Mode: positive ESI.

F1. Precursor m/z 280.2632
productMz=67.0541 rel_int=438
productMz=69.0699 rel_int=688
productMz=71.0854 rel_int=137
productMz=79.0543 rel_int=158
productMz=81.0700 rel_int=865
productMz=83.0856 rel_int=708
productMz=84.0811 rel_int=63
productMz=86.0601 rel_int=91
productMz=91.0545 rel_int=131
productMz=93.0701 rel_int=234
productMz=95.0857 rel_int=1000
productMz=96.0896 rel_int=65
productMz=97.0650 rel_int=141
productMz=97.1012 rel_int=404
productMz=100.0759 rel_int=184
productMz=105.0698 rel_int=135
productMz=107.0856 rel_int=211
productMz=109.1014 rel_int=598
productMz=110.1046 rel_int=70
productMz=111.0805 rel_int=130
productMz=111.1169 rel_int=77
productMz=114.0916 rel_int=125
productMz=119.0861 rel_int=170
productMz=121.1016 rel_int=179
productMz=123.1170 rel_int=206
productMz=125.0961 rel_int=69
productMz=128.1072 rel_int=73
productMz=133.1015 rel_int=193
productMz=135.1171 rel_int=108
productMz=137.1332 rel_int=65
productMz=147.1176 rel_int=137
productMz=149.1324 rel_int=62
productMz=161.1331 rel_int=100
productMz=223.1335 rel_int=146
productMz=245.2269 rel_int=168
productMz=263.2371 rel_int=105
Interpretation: Precursor loses NH3 to 263.2371, H2O + NH3 to 245.2269. Assigned ions: 109.1014 C8H13+, 95.0857 C7H11+, 83.0856 C6H11+, 81.0700 C6H9+, 69.0699 C5H9+, 67.0541 C5H7+. Tentatively the lipid FA 18:2 amide (C18H33NO, [M+H]+). Elutes at 1692 s.

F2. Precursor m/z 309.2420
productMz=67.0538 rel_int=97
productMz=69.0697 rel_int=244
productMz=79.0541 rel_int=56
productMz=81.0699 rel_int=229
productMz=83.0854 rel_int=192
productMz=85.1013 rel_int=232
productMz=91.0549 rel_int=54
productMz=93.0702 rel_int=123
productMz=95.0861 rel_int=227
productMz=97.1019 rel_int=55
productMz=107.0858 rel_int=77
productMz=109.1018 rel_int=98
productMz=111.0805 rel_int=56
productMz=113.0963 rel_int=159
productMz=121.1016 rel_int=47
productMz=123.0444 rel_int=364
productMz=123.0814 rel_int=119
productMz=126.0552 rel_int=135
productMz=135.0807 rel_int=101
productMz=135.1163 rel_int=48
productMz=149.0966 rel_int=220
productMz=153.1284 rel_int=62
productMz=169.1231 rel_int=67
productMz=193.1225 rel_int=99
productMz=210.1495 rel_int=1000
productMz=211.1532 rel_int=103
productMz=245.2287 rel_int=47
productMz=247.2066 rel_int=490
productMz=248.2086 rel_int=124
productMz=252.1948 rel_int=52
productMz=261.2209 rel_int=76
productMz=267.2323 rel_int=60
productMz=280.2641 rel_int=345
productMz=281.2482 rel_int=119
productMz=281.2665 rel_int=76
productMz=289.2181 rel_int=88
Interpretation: Precursor loses CO to 281.2482. Fragments: 247.2066 C17H27O+, 123.0444 C7H7O2+, 69.0697 C5H9+. C19H33O3+; most likely C19H32O3 as [M+H]+. No structure assigned. Elutes at 1684 s.

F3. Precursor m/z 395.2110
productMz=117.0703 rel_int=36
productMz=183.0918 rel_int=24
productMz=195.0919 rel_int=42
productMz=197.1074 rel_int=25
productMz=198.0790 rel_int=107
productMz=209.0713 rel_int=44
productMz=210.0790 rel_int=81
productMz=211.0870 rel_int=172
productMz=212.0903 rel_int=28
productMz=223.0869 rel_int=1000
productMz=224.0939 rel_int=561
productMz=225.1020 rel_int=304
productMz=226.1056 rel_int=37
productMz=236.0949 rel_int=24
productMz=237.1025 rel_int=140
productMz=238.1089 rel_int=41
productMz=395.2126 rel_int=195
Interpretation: Tentative formulas, best first: C19H31N4O3S+ (91% of fragment height). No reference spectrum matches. Elutes at 1693 s.

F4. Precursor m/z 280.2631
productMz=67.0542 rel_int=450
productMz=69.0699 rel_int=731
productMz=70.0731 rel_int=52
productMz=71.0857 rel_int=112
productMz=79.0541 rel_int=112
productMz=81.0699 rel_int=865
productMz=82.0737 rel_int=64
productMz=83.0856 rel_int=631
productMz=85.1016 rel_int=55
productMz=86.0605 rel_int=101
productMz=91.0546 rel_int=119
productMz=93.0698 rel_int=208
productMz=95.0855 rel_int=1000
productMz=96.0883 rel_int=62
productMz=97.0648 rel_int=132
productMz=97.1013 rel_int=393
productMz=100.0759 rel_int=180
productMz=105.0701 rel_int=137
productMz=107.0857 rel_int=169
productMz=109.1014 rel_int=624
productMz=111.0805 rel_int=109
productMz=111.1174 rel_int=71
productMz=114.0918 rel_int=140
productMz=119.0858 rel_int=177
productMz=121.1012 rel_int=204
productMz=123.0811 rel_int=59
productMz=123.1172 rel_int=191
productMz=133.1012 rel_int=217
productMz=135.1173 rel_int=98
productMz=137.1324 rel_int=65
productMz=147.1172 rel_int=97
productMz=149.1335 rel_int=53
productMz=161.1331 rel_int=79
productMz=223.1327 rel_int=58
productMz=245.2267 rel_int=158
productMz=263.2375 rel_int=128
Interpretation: Precursor loses NH3 to 263.2375, H2O + NH3 to 245.2267. Main product ions: 109.1014 C8H13+, 95.0855 C7H11+, 83.0856 C6H11+, 81.0699 C6H9+, 69.0699 C5H9+, 67.0542 C5H7+. Tentatively the lipid FA 18:2 amide (C18H33NO, [M+H]+). Elutes at 1691 s.

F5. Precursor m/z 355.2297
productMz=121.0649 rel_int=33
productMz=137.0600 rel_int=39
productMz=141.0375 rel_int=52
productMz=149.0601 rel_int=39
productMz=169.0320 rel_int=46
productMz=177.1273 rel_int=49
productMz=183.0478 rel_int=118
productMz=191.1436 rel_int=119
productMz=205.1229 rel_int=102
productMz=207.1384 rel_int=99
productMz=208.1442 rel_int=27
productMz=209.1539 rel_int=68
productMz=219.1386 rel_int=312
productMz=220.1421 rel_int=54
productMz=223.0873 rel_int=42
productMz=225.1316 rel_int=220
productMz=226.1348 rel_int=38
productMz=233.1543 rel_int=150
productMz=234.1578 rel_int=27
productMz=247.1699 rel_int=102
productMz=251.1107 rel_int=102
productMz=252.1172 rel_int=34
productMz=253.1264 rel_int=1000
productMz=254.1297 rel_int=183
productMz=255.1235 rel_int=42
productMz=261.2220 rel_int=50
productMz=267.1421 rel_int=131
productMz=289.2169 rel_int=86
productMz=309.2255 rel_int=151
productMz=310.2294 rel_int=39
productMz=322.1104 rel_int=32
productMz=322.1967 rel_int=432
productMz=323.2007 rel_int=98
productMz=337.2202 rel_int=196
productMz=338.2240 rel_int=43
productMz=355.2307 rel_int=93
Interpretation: Precursor loses H2O to 337.2202, CH2O2 to 309.2255. Main product ions: 337.2202 C20H33O2S+, 309.2255 C19H33OS+, 253.1264 C14H21O2S+, 233.1543 C15H21O2+, 225.1316 C13H21OS+, 219.1386 C14H19O2+. Ion formula probably C20H35O3S+. Elutes at 1697 s.

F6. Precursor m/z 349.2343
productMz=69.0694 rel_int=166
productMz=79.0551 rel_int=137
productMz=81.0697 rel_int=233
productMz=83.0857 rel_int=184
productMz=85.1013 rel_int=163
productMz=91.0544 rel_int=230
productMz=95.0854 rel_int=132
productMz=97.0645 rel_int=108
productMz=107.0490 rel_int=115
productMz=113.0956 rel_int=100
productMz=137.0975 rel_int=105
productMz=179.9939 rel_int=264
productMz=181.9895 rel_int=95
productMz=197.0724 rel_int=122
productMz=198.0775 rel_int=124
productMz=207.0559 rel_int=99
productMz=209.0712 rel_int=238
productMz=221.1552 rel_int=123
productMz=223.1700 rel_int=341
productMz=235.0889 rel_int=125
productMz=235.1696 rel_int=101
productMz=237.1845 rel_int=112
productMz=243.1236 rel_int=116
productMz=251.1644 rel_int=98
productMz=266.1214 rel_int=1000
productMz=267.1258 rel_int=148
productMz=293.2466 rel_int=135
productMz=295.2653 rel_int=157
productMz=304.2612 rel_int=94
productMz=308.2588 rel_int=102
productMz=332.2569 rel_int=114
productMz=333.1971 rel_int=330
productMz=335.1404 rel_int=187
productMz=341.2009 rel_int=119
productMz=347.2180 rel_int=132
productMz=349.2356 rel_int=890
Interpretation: By mass alone: 95.0854 C7H11+, 91.0544 C7H7+, 85.1013 C6H13+, 83.0857 C6H11+, 81.0697 C6H9+. Possible markers: 91.0544 (benzyl or tropylium). No confident formula. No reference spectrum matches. Elutes at 1683 s.

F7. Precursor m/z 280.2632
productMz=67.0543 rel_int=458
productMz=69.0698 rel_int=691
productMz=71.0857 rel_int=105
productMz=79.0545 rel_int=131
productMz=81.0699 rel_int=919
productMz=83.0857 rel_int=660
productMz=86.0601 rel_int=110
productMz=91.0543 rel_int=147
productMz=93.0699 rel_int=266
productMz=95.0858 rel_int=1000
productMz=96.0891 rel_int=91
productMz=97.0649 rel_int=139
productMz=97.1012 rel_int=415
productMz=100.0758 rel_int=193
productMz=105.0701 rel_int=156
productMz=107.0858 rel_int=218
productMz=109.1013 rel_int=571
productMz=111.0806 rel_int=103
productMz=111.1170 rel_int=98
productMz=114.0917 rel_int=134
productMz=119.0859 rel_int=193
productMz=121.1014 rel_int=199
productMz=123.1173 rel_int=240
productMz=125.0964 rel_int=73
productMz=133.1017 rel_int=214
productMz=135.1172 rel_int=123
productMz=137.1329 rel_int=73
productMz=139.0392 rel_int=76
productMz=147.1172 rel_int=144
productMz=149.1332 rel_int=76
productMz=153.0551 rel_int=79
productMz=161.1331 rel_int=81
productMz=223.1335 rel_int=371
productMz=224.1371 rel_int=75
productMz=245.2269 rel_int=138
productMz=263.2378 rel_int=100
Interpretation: Precursor loses H2O + NH3 to 245.2269. Assigned ions: 109.1013 C8H13+, 95.0858 C7H11+, 83.0857 C6H11+, 81.0699 C6H9+, 69.0698 C5H9+, 67.0543 C5H7+. Tentatively the lipid FA 18:2 amide (C18H33NO, [M+H]+). Elutes at 1696 s.

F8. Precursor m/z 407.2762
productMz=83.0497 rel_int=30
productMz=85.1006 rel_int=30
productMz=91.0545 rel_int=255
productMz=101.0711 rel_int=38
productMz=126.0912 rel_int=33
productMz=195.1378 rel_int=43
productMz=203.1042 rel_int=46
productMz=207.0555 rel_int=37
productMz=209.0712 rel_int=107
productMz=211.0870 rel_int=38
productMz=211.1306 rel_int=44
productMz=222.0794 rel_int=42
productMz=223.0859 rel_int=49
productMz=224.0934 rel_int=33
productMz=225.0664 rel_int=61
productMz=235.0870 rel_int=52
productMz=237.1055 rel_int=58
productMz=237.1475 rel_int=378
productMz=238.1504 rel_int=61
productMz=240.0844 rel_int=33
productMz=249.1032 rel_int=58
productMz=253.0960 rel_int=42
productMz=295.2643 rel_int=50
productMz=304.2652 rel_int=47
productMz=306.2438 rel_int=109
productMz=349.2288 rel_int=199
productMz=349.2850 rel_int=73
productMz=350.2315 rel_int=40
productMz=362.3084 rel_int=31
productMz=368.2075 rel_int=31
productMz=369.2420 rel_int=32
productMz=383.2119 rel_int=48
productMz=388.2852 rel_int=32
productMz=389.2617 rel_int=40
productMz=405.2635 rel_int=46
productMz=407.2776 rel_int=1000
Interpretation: By mass alone: 101.0711 C4H9N2O+, 91.0545 C7H7+, 83.0497 C5H7O+. Possible markers: 91.0545 (benzyl or tropylium). No confident formula. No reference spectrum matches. Elutes at 1685 s.

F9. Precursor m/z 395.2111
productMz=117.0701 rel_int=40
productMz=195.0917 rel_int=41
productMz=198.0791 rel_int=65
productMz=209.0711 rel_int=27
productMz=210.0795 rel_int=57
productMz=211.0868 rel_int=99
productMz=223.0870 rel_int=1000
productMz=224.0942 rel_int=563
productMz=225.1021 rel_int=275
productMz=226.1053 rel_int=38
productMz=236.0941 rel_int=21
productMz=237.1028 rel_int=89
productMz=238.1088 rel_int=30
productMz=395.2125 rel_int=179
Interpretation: Tentative formulas, best first: C27H27N2O+ (91% of fragment height). The first would be C27H26N2O as [M+H]+. Under C27H27N2O+: peaks explained: 237.1028 C15H13N2O+, 225.1021 C14H13N2O+, 223.0870 C14H11N2O+, 211.0868 C13H11N2O+. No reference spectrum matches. Elutes at 1694 s.

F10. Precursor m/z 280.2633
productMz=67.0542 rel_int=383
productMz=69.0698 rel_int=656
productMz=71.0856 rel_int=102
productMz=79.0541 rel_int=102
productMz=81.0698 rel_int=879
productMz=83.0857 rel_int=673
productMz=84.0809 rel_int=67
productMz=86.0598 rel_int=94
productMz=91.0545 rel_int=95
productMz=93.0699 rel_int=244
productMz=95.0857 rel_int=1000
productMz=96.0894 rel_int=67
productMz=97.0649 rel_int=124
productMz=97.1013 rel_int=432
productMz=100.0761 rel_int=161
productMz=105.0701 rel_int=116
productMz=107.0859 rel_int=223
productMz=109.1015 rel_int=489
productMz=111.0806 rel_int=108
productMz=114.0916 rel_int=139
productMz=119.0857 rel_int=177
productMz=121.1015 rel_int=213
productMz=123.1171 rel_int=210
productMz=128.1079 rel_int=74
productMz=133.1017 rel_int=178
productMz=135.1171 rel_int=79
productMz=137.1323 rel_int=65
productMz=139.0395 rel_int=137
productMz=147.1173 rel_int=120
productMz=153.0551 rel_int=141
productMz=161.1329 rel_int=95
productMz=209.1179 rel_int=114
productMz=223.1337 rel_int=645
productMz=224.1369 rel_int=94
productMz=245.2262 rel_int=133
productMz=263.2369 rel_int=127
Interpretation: Precursor loses NH3 to 263.2369, H2O + NH3 to 245.2262. Tentatively the lipid FA 18:2 amide (C18H33NO, [M+H]+). Elutes at 1697 s.

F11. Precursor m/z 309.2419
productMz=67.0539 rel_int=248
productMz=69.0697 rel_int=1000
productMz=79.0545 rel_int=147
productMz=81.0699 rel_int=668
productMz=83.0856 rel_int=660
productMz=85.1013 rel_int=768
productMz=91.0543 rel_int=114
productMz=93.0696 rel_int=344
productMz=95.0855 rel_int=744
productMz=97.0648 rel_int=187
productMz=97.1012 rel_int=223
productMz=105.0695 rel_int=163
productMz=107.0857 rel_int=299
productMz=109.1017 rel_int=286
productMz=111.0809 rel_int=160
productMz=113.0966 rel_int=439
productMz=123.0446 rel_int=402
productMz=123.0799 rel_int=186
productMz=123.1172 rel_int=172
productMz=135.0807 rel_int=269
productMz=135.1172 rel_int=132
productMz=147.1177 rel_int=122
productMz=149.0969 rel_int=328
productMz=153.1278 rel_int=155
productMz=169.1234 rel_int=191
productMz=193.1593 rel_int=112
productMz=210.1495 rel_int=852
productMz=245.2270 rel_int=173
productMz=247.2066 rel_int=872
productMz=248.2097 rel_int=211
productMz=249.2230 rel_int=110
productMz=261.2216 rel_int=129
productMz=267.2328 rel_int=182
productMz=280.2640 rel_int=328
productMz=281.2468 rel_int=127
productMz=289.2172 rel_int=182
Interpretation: Precursor loses CO to 281.2468, C2H2O to 267.2328, CH2O2 + H2O to 245.2270. Main product ions: 247.2066 C17H27O+, 69.0697 C5H9+. C19H33O3+; most likely C19H32O3 as [M+H]+. No structure assigned. Elutes at 1680 s.

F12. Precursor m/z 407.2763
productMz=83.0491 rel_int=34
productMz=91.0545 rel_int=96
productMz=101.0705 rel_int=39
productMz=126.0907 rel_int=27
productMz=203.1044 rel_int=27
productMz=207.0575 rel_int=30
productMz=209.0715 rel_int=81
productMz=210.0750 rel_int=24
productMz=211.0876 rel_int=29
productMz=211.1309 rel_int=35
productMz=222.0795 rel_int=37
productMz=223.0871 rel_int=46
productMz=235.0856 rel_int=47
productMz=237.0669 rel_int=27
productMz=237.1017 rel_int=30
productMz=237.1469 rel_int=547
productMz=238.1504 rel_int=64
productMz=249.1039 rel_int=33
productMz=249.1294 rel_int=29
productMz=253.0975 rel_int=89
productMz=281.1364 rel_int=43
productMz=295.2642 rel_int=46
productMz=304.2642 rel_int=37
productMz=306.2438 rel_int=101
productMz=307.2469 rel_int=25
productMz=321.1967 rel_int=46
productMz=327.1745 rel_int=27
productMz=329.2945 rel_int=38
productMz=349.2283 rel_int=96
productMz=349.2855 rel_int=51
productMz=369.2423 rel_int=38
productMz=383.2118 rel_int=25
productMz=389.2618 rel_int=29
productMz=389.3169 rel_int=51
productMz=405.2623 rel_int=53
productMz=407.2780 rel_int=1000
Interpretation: By mass alone: 91.0545 C7H7+, 83.0491 C5H7O+. Possible markers: 91.0545 (benzyl or tropylium). No confident formula. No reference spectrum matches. Elutes at 1686 s.

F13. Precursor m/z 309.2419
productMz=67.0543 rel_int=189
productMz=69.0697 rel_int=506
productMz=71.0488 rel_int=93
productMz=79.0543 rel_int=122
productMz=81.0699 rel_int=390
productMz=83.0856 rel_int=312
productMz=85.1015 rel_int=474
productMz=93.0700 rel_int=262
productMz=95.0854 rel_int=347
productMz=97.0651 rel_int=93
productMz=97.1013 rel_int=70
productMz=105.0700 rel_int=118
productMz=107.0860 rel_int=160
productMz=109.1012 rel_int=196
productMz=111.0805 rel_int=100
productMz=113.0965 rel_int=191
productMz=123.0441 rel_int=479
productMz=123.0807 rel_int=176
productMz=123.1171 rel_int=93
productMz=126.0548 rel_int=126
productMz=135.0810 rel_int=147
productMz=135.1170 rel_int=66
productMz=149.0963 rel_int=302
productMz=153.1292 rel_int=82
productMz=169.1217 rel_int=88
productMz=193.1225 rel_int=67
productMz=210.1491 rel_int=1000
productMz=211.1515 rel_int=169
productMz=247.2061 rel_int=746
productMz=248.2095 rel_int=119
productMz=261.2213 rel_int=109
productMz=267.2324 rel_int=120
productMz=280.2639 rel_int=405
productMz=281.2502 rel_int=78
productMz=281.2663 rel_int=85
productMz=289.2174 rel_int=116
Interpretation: Precursor loses C2H2O to 267.2324. Main product ions: 247.2061 C17H27O+, 123.0441 C7H7O2+, 85.1015 C6H13+, 69.0697 C5H9+. C19H33O3+; most likely C19H32O3 as [M+H]+. No structure assigned. Elutes at 1682 s.

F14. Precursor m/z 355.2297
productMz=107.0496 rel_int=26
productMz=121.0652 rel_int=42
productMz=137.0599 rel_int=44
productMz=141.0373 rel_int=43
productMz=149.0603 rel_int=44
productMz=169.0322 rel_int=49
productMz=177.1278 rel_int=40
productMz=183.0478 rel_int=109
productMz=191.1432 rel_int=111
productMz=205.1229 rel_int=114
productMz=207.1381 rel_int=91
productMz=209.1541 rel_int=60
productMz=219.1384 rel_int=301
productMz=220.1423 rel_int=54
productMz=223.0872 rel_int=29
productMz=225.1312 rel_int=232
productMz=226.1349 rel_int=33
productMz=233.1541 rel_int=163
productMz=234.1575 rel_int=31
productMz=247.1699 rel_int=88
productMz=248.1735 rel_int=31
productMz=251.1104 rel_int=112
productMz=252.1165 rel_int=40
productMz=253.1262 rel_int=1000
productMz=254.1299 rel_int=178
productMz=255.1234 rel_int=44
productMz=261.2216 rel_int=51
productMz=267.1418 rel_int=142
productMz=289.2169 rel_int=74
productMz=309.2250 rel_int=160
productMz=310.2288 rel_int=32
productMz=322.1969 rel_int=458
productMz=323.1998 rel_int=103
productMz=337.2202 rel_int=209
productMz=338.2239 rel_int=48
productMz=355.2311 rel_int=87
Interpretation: Precursor loses H2O to 337.2202, CH2O2 to 309.2250. Fragment formulas: 337.2202 C20H33O2S+, 253.1262 C14H21O2S+, 225.1312 C13H21OS+, 219.1384 C14H19O2+. Ion formula probably C20H35O3S+. Elutes at 1699 s.

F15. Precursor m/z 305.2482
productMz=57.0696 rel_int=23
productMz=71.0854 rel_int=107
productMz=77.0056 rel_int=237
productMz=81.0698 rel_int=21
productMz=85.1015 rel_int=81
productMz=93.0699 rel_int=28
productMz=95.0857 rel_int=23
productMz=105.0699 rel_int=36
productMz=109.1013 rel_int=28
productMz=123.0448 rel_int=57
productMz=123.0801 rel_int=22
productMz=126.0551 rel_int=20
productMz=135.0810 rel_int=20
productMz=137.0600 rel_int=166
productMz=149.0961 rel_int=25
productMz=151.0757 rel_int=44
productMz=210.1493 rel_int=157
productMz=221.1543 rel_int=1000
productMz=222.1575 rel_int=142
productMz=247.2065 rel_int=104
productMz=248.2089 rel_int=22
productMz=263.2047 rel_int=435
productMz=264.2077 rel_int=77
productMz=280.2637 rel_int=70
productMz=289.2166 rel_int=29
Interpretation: Fragment formulas: 221.1543 C14H21O2+, 137.0600 C8H9O2+. Ion formula probably C20H33O2+. Elutes at 1688 s.

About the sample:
Organism or sample type: Pseudomonas aurantiaca
MS platform: maXis
Preparation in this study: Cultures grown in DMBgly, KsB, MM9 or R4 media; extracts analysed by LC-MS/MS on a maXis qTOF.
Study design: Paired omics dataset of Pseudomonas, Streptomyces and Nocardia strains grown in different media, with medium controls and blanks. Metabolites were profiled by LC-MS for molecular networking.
Sample metadata: strain: PB-St2; medium: KsB
Project: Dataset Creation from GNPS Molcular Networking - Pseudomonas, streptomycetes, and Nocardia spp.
Tags: paired omics, Pseudomonas, Nocardia, Streptomycetes
